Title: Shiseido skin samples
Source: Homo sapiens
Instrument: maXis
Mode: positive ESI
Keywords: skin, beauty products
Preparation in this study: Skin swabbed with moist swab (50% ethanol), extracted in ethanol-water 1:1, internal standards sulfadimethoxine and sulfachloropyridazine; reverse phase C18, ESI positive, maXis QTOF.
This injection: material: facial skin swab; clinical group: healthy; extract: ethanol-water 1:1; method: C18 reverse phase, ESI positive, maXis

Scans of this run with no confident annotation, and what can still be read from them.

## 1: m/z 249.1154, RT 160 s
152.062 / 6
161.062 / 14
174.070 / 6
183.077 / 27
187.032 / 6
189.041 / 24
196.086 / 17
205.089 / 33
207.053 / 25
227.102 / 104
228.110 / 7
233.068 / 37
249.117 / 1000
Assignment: Probably not a sample metabolite as such: calcium adduct ion, CaC9H20N3ONa+.

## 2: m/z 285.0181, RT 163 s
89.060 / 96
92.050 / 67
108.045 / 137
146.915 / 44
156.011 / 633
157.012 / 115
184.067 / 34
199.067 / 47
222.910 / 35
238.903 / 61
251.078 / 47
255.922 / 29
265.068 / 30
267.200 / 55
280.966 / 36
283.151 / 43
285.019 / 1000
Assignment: Tentatively Sulfaclozine, Nc1ccc(S(=O)(=O)Nc2cncc(Cl)n2)cc1 or a related isomer (C10H9ClN4O2S, [M+H]+).
Peak assignments: 92.050 = C6H6N+ | 108.045 = C6H6NO+ | 156.011 = C6H6NO2S+ | 285.019 = C10H10ClN4O2S+ (precursor)
Structure candidates for C10H9ClN4O2S [M+H]+, most likely first: 0.30 Sulfachloropyridazine, Nc1ccc(S(=O)(=O)Nc2ccc(Cl)nn2)cc1 | 0.19 Sulfaclozine, Nc1ccc(S(=O)(=O)Nc2cncc(Cl)n2)cc1 | 0.51 other

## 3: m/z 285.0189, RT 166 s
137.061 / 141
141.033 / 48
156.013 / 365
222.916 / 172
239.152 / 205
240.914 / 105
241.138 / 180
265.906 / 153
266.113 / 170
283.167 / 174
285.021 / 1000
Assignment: Tentatively Sulfachloropyridazine, Nc1ccc(S(=O)(=O)Nc2ccc(Cl)nn2)cc1 (C10H9ClN4O2S, [M+H]+).

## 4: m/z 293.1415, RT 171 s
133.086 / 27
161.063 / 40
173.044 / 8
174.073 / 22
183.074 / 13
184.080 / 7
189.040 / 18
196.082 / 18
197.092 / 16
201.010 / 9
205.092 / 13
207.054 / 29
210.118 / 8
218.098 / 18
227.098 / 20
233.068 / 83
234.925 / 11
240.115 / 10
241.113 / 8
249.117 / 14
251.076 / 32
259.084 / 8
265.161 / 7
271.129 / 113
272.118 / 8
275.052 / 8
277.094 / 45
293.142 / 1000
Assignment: Probably not a sample metabolite as such: calcium adduct ion, CaC15H25O3+.

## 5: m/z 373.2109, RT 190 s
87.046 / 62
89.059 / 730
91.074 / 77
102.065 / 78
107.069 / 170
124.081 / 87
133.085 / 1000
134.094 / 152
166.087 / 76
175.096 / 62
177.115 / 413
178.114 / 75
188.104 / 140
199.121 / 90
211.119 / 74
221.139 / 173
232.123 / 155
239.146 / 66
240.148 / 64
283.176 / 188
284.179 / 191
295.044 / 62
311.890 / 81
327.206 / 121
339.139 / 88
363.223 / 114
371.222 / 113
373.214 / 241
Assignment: Ion formula probably C15H33O10+. This scan alone may not settle the call.
Peak assignments: 87.046 = C4H7O2+ | 89.059 = C4H9O2+ | 91.074 = C4H11O2+ | 107.069 = C4H11O3+ | 133.085 = C6H13O3+ | 175.096 = C8H15O4+ | 211.119 = C8H19O6+ | 221.139 = C10H21O5+ | 283.176 = C12H27O7+

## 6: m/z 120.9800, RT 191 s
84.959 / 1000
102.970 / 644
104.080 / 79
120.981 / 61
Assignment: Likely inorganic or metal-containing ion.

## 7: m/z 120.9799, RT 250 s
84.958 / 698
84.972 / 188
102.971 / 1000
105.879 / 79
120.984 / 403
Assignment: Probably not a sample metabolite as such: calcium adduct ion, CaCH5O4+. This scan alone may not settle the call.

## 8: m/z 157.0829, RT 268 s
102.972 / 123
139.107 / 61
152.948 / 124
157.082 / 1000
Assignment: Ion formula probably C6H14NaO3+. This scan alone may not settle the call.

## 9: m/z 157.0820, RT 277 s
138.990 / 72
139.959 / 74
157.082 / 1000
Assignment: Likely inorganic or metal-containing ion. This scan alone may not settle the call.

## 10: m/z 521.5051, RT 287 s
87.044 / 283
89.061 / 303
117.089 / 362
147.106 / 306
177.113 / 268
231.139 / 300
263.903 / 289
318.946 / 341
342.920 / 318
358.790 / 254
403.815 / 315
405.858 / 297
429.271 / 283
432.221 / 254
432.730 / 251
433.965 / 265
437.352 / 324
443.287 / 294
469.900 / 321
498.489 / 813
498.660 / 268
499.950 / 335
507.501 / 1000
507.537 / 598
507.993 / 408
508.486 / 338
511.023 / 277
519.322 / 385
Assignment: Small ions: 89.061 C4H9O2+, 87.044 C4H7O2+. Commonly read as 89.061 (polyethylene glycol unit), though other structures fit.

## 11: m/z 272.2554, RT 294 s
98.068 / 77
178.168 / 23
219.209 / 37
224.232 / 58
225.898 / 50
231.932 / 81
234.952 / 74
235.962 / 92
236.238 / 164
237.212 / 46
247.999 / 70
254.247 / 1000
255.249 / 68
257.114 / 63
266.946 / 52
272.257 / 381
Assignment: C16H34NO2+; most likely C16H33NO2 as [M+H]+. No structure assigned. This scan alone may not settle the call.
Peak assignments: 236.238 = C16H30N+ | 254.247 = C16H32NO+ | 272.257 = C16H34NO2+ (precursor)

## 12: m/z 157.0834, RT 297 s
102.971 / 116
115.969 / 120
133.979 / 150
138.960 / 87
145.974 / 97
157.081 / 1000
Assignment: Likely inorganic or metal-containing ion. This scan alone may not settle the call.

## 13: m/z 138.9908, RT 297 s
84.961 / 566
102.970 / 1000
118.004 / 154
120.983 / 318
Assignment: Probably not a sample metabolite as such: calcium adduct ion, CaCH7O5+.

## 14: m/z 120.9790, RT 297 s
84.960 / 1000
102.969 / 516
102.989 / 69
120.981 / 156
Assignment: Likely inorganic or metal-containing ion. This scan alone may not settle the call.

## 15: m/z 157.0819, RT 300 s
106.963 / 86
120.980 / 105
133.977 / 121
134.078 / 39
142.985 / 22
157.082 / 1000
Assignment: Likely inorganic or metal-containing ion. This scan alone may not settle the call.

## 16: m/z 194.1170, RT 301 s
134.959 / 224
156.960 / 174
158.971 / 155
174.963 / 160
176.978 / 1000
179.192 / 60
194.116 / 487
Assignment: Ion formula probably C11H16NO2+. Some main peaks are unassigned, so the spectrum may be mixed.

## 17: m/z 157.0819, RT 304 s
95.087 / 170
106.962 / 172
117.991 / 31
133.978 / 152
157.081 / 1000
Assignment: Likely inorganic or metal-containing ion. This scan alone may not settle the call.

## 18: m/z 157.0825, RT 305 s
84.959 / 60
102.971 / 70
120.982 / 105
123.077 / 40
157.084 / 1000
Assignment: Likely inorganic or metal-containing ion. This scan alone may not settle the call.

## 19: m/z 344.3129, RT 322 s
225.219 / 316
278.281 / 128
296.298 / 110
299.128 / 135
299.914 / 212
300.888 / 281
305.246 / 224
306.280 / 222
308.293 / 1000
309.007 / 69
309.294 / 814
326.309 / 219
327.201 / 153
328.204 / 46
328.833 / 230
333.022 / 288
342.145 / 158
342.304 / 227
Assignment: Ion formula C20H42NO3+; adduct and structure open. This scan alone may not settle the call.
